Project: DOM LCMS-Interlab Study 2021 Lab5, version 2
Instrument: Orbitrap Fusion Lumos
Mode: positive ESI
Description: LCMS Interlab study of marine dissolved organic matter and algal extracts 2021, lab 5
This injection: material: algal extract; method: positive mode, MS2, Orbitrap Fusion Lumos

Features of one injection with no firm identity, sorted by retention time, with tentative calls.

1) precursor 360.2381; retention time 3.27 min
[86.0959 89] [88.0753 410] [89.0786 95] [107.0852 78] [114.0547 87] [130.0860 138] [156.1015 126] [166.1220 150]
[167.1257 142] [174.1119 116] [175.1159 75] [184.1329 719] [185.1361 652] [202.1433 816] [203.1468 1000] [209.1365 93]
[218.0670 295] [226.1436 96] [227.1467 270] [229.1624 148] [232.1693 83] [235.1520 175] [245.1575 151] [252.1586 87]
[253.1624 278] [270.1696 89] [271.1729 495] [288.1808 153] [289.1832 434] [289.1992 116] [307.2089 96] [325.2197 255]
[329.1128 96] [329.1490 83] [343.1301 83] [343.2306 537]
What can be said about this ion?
Ion formula C18H34NO6+; adduct and structure open. A better scan would help confirm this.

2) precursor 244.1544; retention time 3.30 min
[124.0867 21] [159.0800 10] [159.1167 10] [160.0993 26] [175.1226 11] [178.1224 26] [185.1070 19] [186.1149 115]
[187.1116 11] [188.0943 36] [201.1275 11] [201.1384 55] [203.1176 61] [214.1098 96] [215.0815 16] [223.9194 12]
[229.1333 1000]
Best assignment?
Ion formula C12H22NO4+; adduct and structure open. A better scan would help confirm this. Much of the strong signal is not assigned to this ion.

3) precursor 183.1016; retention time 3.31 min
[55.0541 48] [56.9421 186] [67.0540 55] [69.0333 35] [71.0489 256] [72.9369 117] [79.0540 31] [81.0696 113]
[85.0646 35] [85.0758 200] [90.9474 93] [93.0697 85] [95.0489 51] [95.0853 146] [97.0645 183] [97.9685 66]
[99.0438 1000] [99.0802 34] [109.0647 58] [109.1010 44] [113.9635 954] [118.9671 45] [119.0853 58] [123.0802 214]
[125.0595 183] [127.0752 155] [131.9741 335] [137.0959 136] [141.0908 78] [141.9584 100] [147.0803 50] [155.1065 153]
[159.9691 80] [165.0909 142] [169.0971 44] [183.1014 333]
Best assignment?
C10H15O3+; most likely C10H14O3 as [M+H]+. No structure assigned.
Peak formulas, by exact mass: 55.0541 C4H7+; 67.0540 C5H7+; 71.0489 C4H7O+; 81.0696 C6H9+; 93.0697 C7H9+; 95.0489 C6H7O+; 95.0853 C7H11+; 97.0645 C6H9O+; 99.0438 C5H7O2+; 109.0647 C7H9O+; 109.1010 C8H13+; 119.0853 C9H11+; 123.0802 C8H11O+; 125.0595 C7H9O2+; 127.0752 C7H11O2+; 137.0959 C9H13O+; 141.0908 C8H13O2+; 147.0803 C10H11O+; 155.1065 C9H15O2+; 165.0909 C10H13O2+; 183.1014 C10H15O3+ (precursor)

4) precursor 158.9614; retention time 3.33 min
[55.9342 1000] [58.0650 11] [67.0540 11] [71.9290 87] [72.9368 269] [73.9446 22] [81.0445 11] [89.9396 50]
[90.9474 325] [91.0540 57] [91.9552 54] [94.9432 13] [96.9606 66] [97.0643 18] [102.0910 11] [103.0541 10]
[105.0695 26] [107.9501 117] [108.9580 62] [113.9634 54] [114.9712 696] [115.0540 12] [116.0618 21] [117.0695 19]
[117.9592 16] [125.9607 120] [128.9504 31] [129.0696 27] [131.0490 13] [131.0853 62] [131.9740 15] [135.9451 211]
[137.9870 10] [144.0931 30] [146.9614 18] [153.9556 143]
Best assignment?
Reads as inorganic or metal-containing ion.

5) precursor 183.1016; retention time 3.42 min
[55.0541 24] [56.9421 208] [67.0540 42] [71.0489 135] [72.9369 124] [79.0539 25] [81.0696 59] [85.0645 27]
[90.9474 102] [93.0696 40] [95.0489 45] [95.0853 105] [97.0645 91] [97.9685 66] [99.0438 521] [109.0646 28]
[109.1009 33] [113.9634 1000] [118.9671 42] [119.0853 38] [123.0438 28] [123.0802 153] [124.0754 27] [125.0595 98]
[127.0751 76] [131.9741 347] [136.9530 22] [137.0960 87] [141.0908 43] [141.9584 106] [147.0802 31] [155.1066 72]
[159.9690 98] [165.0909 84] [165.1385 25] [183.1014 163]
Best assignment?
C10H15O3+; most likely C10H14O3 as [M+H]+. No structure assigned. Much of the strong signal is not assigned to this ion.

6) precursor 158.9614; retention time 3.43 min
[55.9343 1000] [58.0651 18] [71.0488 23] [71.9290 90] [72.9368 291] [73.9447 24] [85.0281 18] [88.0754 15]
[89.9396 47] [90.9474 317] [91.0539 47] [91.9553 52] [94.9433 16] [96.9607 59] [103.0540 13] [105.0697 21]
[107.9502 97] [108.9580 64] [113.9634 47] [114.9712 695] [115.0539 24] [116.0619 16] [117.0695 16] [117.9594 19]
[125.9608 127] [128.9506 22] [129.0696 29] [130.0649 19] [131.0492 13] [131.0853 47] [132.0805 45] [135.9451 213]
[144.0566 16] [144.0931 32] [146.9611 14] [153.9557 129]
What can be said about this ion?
Reads as inorganic or metal-containing ion.

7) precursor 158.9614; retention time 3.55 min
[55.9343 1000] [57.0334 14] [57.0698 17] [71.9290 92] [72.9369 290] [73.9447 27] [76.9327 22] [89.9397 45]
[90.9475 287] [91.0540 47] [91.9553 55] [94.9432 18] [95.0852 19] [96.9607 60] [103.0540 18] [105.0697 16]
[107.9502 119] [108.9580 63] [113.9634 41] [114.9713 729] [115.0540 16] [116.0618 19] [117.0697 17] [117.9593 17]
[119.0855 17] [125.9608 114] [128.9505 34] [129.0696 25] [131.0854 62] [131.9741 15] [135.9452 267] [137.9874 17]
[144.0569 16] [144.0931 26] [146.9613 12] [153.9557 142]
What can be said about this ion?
Reads as inorganic or metal-containing ion.

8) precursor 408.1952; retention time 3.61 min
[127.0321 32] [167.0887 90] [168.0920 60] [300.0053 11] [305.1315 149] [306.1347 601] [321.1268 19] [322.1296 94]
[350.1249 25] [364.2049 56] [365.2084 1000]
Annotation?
Tentative composition C20H30N3O4S+. A better scan would help confirm this. Much of the strong signal is not assigned to this ion.

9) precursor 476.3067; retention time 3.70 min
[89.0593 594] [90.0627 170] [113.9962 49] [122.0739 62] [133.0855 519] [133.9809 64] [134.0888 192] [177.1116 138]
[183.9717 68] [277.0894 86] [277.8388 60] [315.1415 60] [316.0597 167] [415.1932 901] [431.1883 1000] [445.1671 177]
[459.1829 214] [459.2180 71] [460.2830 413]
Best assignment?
Tentative composition C20H46NO11+. Much of the strong signal is not assigned to this ion.

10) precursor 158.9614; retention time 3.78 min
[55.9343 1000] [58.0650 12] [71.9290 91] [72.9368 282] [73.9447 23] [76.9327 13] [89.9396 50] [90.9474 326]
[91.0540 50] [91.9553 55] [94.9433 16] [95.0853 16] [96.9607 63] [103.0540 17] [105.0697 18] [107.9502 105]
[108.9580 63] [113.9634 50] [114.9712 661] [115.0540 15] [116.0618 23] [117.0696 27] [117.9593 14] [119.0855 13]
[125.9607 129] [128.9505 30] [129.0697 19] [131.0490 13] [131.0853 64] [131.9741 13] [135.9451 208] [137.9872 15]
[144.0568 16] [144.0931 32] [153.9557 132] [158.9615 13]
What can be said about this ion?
Reads as inorganic or metal-containing ion.

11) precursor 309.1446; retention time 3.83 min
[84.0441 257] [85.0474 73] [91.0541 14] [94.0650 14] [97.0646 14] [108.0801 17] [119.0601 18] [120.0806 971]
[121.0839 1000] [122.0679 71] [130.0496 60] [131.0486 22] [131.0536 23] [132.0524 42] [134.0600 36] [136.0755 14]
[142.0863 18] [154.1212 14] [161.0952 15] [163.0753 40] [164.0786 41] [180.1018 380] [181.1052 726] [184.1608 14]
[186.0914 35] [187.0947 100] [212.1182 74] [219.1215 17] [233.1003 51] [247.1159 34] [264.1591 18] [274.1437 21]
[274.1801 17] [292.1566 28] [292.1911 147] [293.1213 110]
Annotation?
C15H21N2O5+; most likely C15H20N2O5 as [M+H]+. No structure assigned. Much of the strong signal is not assigned to this ion.

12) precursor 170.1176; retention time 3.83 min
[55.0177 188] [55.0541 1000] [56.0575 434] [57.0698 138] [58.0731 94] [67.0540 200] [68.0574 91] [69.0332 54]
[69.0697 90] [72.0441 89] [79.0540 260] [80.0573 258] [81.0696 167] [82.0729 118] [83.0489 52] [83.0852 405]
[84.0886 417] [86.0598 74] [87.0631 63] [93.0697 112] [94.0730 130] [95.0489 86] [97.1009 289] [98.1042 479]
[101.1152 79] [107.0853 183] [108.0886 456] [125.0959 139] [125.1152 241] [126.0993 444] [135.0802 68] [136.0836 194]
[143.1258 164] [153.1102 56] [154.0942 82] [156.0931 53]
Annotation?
Ion formula C9H16NO2+; adduct and structure open. Much of the strong signal is not assigned to this ion.

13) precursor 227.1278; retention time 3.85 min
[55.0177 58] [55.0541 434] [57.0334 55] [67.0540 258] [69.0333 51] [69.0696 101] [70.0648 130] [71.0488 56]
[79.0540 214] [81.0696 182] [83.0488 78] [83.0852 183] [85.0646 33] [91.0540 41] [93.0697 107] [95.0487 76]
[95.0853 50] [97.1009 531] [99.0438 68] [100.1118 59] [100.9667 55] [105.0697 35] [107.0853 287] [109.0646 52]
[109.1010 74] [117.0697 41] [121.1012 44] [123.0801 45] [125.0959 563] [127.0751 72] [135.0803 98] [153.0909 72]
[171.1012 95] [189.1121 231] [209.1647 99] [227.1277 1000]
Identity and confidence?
Precursor loses C6H10O4 to 81.0696. Low-mass fragments fit 171.1012 C9H15O3+, 153.0909 C9H13O2+, 135.0803 C9H11O+, 127.0751 C7H11O2+, 125.0959 C8H13O+, 123.0801 C8H11O+, 121.1012 C9H13+, 109.1010 C8H13+, 109.0646 C7H9O+, 107.0853 C8H11+, 105.0697 C8H9+, 99.0438 C5H7O2+, 97.1009 C7H13+, 95.0853 C7H11+, 95.0487 C6H7O+, 93.0697 C7H9+, 91.0540 C7H7+, 85.0646 C5H9O+, 83.0852 C6H11+, 83.0488 C5H7O+, 81.0696 C6H9+, 79.0540 C6H7+, 71.0488 C4H7O+, 70.0648 C4H8N+, 69.0696 C5H9+, 69.0333 C4H5O+, 67.0540 C5H7+, 57.0334 C3H5O+, 55.0541 C4H7+, 55.0177 C3H3O+. Commonly read as 70.0648 (proline immonium), though other structures fit. No formula scored well. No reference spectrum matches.

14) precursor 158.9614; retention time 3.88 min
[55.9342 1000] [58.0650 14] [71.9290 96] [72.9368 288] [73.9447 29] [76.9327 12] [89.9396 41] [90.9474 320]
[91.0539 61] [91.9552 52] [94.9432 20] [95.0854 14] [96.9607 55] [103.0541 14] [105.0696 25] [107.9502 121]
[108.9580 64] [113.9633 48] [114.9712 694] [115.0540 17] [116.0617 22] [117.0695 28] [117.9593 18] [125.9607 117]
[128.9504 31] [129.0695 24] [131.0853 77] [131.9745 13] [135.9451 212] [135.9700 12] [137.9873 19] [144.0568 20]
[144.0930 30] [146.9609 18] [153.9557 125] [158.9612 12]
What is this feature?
Reads as inorganic or metal-containing ion.

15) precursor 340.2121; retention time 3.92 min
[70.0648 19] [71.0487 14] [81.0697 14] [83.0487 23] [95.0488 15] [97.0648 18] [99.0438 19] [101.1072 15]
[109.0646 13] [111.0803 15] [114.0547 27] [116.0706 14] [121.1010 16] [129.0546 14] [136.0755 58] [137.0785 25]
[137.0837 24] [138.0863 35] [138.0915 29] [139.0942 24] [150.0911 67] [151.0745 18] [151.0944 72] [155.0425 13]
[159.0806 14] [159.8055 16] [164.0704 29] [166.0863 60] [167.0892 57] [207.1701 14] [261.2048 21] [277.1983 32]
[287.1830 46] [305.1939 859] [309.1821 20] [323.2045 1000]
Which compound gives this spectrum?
Ion formula C18H30NO5+; adduct and structure open. A better scan would help confirm this. Much of the strong signal is not assigned to this ion.

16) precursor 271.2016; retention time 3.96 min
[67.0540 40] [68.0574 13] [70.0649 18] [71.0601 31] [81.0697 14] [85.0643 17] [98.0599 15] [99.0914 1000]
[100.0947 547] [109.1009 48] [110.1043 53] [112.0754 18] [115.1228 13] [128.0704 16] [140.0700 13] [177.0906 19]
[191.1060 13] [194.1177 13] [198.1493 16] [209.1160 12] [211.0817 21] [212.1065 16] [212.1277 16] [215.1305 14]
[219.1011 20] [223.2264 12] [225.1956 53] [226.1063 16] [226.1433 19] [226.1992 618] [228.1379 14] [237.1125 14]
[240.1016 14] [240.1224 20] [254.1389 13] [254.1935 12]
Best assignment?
Tentative composition C14H27N2O3+. Much of the strong signal is not assigned to this ion.
